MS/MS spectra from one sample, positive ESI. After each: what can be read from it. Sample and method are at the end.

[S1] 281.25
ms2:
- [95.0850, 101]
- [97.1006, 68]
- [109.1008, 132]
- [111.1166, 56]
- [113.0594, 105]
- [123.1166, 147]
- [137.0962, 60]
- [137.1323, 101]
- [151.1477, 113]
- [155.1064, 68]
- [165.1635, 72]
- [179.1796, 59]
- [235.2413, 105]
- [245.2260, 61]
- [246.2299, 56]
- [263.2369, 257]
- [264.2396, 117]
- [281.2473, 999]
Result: No formula scored well. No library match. Retention time: 20.9 min.

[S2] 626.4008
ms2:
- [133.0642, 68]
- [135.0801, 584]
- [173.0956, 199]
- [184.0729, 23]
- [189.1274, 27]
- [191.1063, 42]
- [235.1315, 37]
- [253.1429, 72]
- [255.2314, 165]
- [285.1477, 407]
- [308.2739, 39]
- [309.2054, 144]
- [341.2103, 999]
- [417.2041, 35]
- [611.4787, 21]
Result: No formula scored well. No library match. Retention time: 20.7 min.

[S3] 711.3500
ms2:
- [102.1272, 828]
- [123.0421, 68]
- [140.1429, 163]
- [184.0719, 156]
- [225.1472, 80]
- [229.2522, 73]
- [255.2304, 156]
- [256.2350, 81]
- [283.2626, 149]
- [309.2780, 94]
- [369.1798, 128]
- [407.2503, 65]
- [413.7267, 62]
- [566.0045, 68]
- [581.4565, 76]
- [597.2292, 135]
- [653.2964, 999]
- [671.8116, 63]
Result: Small ions: 140.1429 C9H18N+, 102.1272 C6H16N+. No formula scored well. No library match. Retention time: 20.7 min.

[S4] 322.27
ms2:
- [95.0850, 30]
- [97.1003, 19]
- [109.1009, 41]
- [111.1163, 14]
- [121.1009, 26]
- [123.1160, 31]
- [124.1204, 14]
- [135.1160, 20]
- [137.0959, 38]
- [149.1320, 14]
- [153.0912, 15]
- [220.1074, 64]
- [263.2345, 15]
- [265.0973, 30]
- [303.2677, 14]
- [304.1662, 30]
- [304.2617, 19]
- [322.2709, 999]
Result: Small ions: 121.1009 C9H13+, 111.1163 C8H15+, 109.1009 C8H13+, 97.1003 C7H13+, 95.0850 C7H11+. No formula scored well. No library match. Retention time: 20.4 min.

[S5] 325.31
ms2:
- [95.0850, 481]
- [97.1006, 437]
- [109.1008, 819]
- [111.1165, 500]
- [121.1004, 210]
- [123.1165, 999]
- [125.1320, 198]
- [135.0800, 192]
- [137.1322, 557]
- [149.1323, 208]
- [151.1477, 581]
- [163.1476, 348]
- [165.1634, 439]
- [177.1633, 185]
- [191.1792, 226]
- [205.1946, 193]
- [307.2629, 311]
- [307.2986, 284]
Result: Small ions: 165.1634 C12H21+, 151.1477 C11H19+, 137.1322 C10H17+, 125.1320 C9H17+, 123.1165 C9H15+, 121.1004 C9H13+, 111.1165 C8H15+, 109.1008 C8H13+, 97.1006 C7H13+, 95.0850 C7H11+. No formula scored well. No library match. Retention time: 20.5 min.

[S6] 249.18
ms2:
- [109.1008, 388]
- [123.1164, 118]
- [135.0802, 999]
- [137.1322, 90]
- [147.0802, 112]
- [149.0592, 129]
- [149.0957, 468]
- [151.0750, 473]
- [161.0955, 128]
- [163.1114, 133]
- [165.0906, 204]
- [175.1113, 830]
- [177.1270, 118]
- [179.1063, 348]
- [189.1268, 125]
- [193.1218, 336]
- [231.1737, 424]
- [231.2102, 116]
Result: No formula scored well. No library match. Retention time: 21.2 min.

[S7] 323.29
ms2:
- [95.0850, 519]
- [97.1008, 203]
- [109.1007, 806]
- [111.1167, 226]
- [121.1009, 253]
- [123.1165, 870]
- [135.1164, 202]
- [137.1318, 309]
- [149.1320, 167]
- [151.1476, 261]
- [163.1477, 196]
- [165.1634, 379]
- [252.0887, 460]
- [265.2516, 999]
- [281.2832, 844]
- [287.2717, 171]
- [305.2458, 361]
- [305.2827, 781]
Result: Small ions: 123.1165 C9H15+, 121.1009 C9H13+, 111.1167 C8H15+, 109.1007 C8H13+, 97.1008 C7H13+, 95.0850 C7H11+. No formula scored well. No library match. Retention time: 20.2 min.

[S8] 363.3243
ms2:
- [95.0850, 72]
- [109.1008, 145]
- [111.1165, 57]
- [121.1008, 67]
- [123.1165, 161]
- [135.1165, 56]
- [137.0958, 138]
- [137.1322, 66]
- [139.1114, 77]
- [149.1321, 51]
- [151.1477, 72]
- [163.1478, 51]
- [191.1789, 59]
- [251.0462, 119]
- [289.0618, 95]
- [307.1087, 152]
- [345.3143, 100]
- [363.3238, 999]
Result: Small ions: 163.1478 C12H19+, 151.1477 C11H19+, 149.1321 C11H17+, 137.1322 C10H17+, 135.1165 C10H15+, 123.1165 C9H15+, 121.1008 C9H13+, 111.1165 C8H15+, 109.1008 C8H13+, 95.0850 C7H11+. No formula scored well. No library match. Retention time: 20.5 min.

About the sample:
Organism: Homo sapiens
Acquired on: LTQ Orbitrap Velos
Preparation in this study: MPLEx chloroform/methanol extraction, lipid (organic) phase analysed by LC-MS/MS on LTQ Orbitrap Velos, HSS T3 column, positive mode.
Extract: MPLEx chloroform phase (lipids)
Time: 48 h
Material: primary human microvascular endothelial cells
Treatment: icMERS-CoV infection
Method: lipidomics, positive mode, HSS T3 column, LTQ Orbitrap Velos
Dataset: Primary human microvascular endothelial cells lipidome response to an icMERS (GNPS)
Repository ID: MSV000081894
